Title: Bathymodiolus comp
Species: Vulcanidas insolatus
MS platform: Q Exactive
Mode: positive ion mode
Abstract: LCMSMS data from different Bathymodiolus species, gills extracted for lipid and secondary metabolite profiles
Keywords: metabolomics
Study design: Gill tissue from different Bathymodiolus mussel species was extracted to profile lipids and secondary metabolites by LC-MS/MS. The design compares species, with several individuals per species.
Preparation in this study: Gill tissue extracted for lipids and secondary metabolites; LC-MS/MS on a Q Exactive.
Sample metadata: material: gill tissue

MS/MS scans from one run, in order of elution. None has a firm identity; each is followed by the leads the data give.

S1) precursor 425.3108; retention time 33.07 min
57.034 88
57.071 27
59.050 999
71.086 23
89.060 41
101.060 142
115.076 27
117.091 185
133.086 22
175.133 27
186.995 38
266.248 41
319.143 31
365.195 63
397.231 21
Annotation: [M+H]+ of C21H44O8, probably PPG (7), CC(O)COC(C)COC(C)COC(C)COC(C)COC(C)COC(C)CO.
Peaks:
- 57.034: C3H5O+
- 59.050: C3H7O+
- 89.060: C4H9O2+ (*COC(C)CO)
- 101.060: C5H9O2+
- 117.091: C6H13O2+
Candidates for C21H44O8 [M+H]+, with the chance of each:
- PPG (7), CC(O)COC(C)COC(C)COC(C)COC(C)COC(C)COC(C)CO (71%)
- not listed (29%)

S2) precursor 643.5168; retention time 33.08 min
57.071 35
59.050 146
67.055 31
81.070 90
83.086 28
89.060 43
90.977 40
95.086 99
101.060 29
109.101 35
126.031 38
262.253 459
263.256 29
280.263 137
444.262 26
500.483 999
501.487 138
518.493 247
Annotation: [M+H]+ of C36H71N2O5P; a weak lead is CCCCCCCCCC=CCCC=CC(O)C(COP(=O)(O)CCN)NC(=O)CCCCCCCCCCCCCCC or something close to it. Likely class: Sphingolipids.
Peaks:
- 59.050: C3H7O+
- 81.070: C6H9+
- 95.086: C7H11+
- 262.253: C18H32N+
- 500.483: C34H62NO+
- 518.493: C34H64NO2+
Candidates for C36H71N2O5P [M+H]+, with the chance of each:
- CCCCCCCCCC=CCCC=CC(O)C(COP(=O)(O)CCN)NC(=O)CCCCCCCCCCCCCCC (38%)
- not listed (62%)

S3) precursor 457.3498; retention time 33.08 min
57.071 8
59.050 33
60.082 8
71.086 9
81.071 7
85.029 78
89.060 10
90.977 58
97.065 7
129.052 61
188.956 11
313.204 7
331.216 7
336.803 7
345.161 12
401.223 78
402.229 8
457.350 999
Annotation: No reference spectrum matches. No formula scored well. Small ions: 97.065 C6H9O+, 89.060 C4H9O2+, 85.029 C4H5O2+, 71.086 C5H11+. Often a marker: 85.029 (the acylcarnitine marker); isomers are possible.

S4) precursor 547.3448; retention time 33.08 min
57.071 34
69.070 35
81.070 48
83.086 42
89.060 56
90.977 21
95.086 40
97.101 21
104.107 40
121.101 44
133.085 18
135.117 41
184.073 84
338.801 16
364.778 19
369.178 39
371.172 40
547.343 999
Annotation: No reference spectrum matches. No formula scored well. Small ions: 135.117 C10H15+, 104.107 C5H14NO+, 97.101 C7H13+, 95.086 C7H11+, 89.060 C4H9O2+, 83.086 C6H11+, 81.070 C6H9+, 69.070 C5H9+, 57.071 C4H9+. Often a marker: 104.107 (choline), 89.060 (polyethylene glycol unit); isomers are possible.

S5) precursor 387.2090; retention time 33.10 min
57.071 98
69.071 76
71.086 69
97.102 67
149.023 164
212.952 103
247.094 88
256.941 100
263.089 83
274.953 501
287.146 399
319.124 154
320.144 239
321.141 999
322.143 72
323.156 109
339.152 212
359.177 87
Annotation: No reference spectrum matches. No formula scored well. Small ions: 97.102 C7H13+, 71.086 C5H11+, 69.071 C5H9+.

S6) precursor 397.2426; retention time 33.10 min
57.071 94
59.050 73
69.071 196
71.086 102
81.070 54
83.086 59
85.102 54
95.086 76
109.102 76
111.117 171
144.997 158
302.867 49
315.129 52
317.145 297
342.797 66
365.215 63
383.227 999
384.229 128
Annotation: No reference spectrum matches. No formula scored well. Small ions: 111.117 C8H15+, 109.102 C8H13+, 95.086 C7H11+, 85.102 C6H13+, 83.086 C6H11+, 81.070 C6H9+, 71.086 C5H11+, 69.071 C5H9+.

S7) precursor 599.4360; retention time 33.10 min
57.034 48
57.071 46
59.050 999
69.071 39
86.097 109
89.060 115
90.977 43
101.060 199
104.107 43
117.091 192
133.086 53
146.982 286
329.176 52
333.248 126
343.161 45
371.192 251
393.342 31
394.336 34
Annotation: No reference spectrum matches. No formula scored well. Small ions: 117.091 C6H13O2+, 101.060 C5H9O2+, 89.060 C4H9O2+, 86.097 C5H12N+, 59.050 C3H7O+.

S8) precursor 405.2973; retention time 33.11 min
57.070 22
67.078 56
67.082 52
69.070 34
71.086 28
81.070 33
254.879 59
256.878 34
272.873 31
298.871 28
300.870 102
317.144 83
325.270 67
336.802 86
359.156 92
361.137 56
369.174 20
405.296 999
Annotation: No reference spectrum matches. No formula scored well. Small ions: 81.070 C6H9+, 71.086 C5H11+, 69.070 C5H9+, 57.070 C4H9+.

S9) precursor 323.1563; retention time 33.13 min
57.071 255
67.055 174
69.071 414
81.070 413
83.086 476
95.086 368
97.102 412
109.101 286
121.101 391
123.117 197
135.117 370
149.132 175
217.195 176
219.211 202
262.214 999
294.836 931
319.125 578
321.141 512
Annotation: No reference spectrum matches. No formula scored well. Small ions: 135.117 C10H15+, 123.117 C9H15+, 121.101 C9H13+, 109.101 C8H13+, 97.102 C7H13+, 95.086 C7H11+, 83.086 C6H11+, 81.070 C6H9+, 69.071 C5H9+, 67.055 C5H7+.

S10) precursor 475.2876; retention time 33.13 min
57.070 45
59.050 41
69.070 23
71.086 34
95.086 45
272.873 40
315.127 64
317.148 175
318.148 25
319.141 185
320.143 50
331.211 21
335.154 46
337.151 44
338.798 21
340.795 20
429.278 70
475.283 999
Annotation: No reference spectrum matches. No formula scored well. Small ions: 95.086 C7H11+, 71.086 C5H11+, 69.070 C5H9+, 59.050 C3H7O+, 57.070 C4H9+.

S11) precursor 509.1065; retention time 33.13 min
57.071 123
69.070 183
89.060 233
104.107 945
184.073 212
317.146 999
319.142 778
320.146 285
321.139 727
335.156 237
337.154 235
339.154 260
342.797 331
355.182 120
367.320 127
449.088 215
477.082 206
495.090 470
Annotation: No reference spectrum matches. No formula scored well. Losses from the precursor: CH4O to 477.082, C2H4O2 to 449.088. Small ions: 104.107 C5H14NO+, 89.060 C4H9O2+, 69.070 C5H9+, 57.071 C4H9+. Often a marker: 104.107 (choline), 89.060 (polyethylene glycol unit); isomers are possible.

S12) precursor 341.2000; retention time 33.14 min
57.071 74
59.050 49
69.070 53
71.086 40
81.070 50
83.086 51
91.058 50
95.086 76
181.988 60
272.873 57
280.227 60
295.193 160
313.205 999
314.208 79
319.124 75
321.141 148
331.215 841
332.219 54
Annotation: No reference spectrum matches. No formula scored well. Small ions: 95.086 C7H11+, 83.086 C6H11+, 69.070 C5H9+, 57.071 C4H9+.

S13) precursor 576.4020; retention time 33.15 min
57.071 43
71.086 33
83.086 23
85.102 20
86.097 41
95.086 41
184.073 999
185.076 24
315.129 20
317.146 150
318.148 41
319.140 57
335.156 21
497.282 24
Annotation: Likely the lipid LPC 22:2 (C30H58NO7P, [M+H]+).
Peaks:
- 57.071: C4H9+
- 86.097: C5H12N+
- 95.086: C7H11+
- 184.073: C5H15NO4P+

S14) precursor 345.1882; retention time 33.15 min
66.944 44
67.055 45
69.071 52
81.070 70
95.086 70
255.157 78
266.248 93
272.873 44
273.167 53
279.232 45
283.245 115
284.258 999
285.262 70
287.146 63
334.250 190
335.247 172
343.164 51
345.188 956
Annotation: Tentative composition C15H30NaO7+. The call may need more than this one scan. Some main peaks are unassigned, so the spectrum may be mixed.

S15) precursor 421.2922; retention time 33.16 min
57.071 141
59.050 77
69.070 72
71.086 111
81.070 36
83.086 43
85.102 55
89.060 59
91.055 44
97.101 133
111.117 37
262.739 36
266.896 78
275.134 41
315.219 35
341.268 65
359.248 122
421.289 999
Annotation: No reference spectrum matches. No formula scored well. Small ions: 111.117 C8H15+, 97.101 C7H13+, 91.055 C7H7+, 89.060 C4H9O2+, 85.102 C6H13+, 83.086 C6H11+, 81.070 C6H9+, 71.086 C5H11+, 69.070 C5H9+, 59.050 C3H7O+, 57.071 C4H9+. Often a marker: 91.055 (benzyl or tropylium), 89.060 (polyethylene glycol unit); isomers are possible.
